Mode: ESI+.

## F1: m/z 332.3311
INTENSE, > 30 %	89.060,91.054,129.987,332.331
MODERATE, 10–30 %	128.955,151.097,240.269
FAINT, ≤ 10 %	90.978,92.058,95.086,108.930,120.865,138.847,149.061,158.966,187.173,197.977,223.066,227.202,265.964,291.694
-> Best ion formula, uncertain: C23H42N+. This scan alone may not settle the call. tR 7.0 min.

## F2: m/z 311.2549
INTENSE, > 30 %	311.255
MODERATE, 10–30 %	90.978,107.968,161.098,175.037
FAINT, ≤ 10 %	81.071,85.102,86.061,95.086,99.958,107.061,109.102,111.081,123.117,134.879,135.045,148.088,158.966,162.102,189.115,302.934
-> Composition C17H36NaO3+; not identified further. Another ion of the same compound would help confirm this. tR 7.0 min.

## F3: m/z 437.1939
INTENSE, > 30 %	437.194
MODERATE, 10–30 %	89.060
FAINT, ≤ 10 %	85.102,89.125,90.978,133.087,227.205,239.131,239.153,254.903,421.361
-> Composition C24H30NaO6+; not identified further. Another ion of the same compound would help confirm this. tR 7.0 min.

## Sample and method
Instrument: Q Exactive
Preparation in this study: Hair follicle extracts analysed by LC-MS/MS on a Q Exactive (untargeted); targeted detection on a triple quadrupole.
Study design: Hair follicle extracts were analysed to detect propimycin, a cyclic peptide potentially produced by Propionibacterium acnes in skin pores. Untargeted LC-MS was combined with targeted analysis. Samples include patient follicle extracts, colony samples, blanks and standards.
Run type: standard
Study: hair follicles propimycin detection
